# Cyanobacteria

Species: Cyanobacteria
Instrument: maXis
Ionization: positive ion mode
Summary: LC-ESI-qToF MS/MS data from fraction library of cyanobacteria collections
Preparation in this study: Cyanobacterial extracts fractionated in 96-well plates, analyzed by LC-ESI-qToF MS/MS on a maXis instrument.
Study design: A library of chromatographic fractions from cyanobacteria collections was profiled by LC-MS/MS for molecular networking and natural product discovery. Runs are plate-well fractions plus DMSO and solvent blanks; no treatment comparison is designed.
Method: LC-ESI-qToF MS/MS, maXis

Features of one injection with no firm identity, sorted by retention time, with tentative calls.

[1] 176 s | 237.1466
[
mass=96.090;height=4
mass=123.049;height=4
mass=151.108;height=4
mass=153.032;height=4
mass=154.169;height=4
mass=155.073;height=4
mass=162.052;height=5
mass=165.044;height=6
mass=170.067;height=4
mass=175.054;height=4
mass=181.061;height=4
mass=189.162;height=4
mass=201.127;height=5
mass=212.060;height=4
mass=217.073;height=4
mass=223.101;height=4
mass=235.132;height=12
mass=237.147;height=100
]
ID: Best ion formula, uncertain: C14H21O3+. A better scan would help confirm this.

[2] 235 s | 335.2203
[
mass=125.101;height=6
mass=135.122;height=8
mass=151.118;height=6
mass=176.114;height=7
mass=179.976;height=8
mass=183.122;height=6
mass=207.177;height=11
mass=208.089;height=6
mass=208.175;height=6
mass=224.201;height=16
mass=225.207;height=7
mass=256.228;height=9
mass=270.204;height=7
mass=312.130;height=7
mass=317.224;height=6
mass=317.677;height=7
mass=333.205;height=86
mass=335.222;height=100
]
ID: Best ion formula, uncertain: C20H31O4+. A better scan would help confirm this.

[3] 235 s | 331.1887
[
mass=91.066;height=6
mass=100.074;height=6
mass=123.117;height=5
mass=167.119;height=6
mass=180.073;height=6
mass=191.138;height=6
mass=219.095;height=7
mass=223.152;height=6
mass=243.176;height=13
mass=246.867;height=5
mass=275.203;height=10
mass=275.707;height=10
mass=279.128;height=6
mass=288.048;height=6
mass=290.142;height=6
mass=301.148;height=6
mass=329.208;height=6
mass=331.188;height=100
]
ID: Best ion formula, uncertain: C20H27O4+. A better scan would help confirm this.

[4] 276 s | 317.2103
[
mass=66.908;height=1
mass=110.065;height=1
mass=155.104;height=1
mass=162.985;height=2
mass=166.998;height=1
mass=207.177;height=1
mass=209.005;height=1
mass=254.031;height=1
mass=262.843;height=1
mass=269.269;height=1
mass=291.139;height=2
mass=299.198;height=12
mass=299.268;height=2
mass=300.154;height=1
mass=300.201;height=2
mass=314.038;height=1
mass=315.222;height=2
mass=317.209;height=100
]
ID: Best ion formula, uncertain: C20H29O3+. A better scan would help confirm this.

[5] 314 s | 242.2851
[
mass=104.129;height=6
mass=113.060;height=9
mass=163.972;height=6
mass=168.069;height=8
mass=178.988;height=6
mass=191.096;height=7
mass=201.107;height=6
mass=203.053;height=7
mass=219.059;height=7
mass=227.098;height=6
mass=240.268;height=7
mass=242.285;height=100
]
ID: Best ion formula, uncertain: C16H36N+.

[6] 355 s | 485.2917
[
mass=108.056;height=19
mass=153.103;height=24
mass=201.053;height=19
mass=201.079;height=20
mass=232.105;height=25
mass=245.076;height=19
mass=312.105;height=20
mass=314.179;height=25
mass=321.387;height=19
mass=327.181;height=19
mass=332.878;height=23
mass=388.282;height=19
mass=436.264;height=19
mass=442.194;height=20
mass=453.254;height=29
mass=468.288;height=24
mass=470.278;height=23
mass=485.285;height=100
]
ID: Best ion formula, uncertain: C22H46O9P+. A better scan would help confirm this. Some main peaks are unassigned, so the spectrum may be mixed.

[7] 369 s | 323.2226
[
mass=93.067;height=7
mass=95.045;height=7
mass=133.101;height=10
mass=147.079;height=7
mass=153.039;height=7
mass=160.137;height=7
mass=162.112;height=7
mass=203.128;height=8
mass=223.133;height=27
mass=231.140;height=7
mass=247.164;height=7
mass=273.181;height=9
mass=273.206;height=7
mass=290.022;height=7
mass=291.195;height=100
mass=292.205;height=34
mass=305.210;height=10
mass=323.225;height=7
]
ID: Best ion formula, uncertain: C19H31O4+. Estimated probability 0.60.
Peak assignments: m/z 133.101 C10H13+ | m/z 147.079 C10H11O+ | m/z 203.128 C10H19O4+ | m/z 223.133 C13H19O3+ | m/z 273.206 C15H29O4+ | m/z 291.195 C18H27O3+ | m/z 305.210 C19H29O3+ | m/z 323.225 precursor

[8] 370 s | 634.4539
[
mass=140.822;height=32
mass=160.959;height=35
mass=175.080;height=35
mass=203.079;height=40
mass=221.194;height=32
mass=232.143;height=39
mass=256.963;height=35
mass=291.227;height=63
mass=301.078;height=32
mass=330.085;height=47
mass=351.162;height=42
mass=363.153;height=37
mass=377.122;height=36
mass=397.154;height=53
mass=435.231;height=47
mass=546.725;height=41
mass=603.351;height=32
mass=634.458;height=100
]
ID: Best ion formula, uncertain: C33H64NO10+. A better scan would help confirm this. Some main peaks are unassigned, so the spectrum may be mixed.

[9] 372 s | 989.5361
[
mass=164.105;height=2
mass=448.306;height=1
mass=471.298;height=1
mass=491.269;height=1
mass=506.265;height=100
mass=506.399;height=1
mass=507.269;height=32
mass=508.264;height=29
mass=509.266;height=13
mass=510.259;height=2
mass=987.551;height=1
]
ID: Best ion formula, uncertain: C52H84Cl2N2NaO10+. Estimated probability 0.57.

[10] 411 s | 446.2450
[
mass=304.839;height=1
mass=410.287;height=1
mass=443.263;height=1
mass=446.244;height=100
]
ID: Best ion formula, uncertain: C24H38ClNNaO3+. Another ion of the same compound would help confirm this.

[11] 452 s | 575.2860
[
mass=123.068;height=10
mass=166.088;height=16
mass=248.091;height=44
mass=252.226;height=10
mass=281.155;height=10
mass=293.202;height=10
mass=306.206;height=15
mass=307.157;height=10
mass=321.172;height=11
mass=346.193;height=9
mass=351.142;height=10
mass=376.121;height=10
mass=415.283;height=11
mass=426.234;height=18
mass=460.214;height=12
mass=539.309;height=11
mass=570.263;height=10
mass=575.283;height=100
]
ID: [M+Na]+ of C29H45ClN2O6; a weak lead is Malyngamide A, CCCCCCCC(CC=CCCC(=O)N(C)CC(=CCl)CC(=CC(=O)N1CC(OC)=CC1=O)OC)OC or something close to it. A better scan would help confirm this. Estimated probability 0.59.
Peak assignments: m/z 123.068 C4H12ClN2+ | m/z 166.088 C9H12NO2+ | m/z 281.155 C19H21O2+ | m/z 351.142 C16H25ClN2NaO3+ | m/z 426.234 C21H38ClNNaO4+ | m/z 539.309 C29H44N2NaO6+ | m/z 575.283 precursor
Ranked candidates for C29H45ClN2O6 [M+Na]+: Malyngamide A, CCCCCCCC(CC=CCCC(=O)N(C)CC(=CCl)CC(=CC(=O)N1CC(OC)=CC1=O)OC)OC 59% | none of these 41%

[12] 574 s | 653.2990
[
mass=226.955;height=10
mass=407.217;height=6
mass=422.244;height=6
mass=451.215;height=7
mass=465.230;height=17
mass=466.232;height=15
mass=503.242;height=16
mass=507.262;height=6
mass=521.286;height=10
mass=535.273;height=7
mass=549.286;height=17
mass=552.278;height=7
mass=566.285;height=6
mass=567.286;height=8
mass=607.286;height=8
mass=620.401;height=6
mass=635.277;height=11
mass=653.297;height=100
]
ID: Ion C37H41N4O7+, likely [M+H]+ of C37H40N4O7; structure open. A better scan would help confirm this. Estimated probability 0.73.
Peak assignments: m/z 552.278 C35H38NO5+ | m/z 607.286 C36H39N4O5+ | m/z 653.297 precursor

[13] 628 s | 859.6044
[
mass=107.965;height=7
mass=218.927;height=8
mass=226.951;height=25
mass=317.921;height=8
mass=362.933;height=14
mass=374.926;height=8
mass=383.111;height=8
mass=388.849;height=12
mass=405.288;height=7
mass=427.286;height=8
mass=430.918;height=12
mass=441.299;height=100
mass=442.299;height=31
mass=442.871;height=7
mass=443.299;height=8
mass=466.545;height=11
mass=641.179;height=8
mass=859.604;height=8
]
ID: Ion formula C52H84NaO8+; adduct and structure open. A better scan would help confirm this.
